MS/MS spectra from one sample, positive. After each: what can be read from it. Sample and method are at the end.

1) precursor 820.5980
89.059;0.080 C4H9O2+,
117.089;0.028 C6H13O2+,
133.083;0.097,
133.091;0.091,
161.119;0.041 C8H17O3+,
169.197;0.030 C12H25+,
175.100;0.094,
177.112;0.154 C8H17O4+,
221.136;0.082,
221.880;0.028,
257.244;0.056,
265.166;0.030 C12H25O6+,
301.272;0.098 C18H37O3+,
301.287;0.029 C22H37+,
309.183;0.030 C21H25O2+,
635.393;0.037,
737.516;0.069,
747.865;0.046,
803.517;0.028,
803.571;0.264 C40H83O15+ (NH3 lost),
804.574;0.072,
820.597;1.000 C40H86NO15+ precursor
ID: Tentative composition C40H86NO15+. Confidence 0.74. It comes off at 10.6 min.

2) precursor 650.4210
86.095;0.027,
184.074;1.000 C5H15NO4P+,
185.077;0.023,
380.270;0.023,
441.250;0.029,
471.316;0.022,
496.341;0.022,
609.046;0.024,
609.373;0.036,
632.559;0.024
ID: A weak lead: PC 28:5, C36H62NO8P, [M+H-H2O]+. Confidence 0.57. It comes off at 10.6 min.

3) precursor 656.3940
112.044;0.030,
115.081;0.030,
133.088;0.026,
136.078;0.027,
184.075;1.000,
185.076;0.096,
205.091;0.045,
259.983;0.030,
297.284;0.028,
301.088;0.045,
331.172;0.028,
415.269;0.035,
418.196;0.047 C19H33NO7P+,
485.418;0.045,
534.208;0.030,
544.185;0.057,
565.008;0.052,
566.211;0.032,
585.349;0.048,
611.382;0.034,
613.403;0.032,
647.885;0.028
ID: Tentative composition C34H59NO9P+. Confidence 0.61. It comes off at 11.4 min.

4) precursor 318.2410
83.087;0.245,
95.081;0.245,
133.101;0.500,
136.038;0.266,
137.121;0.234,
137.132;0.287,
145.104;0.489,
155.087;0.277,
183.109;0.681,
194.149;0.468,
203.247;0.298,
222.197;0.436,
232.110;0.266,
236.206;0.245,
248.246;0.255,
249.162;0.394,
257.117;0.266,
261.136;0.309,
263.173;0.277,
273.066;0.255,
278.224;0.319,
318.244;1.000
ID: Tentative composition C20H32NO2+. It comes off at 11.5 min.

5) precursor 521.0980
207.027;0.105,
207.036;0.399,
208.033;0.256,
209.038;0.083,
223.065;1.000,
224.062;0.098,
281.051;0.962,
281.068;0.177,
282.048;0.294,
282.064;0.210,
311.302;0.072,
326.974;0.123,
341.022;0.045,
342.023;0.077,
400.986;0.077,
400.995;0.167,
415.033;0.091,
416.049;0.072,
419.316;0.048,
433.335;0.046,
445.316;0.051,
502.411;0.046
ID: Likely siloxane background ion. A better scan would help confirm this. Confidence 0.93. It comes off at 13.1 min.

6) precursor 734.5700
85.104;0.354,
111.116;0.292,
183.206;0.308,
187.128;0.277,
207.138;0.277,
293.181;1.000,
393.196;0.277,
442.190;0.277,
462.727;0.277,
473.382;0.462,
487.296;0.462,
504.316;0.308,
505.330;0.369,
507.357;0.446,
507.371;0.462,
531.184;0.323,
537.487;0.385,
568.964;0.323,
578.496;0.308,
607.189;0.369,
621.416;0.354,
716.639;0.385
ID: Tentative composition C40H81NO8P+. It comes off at 14.1 min.

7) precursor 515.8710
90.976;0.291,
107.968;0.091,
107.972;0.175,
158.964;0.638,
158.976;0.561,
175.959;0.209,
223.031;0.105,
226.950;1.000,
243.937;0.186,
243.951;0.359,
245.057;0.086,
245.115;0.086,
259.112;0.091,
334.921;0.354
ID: Likely inorganic or metal-containing ion. Confidence 0.65. It comes off at 16.5 min.

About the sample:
Source given for the study: cover crops
Preparation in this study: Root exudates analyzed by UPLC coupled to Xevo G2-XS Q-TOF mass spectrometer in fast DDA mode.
Run details: material: root exudate
Project: CoverCrop RootExudates LCMS/MS DDA
Keywords: cover crops
MassIVE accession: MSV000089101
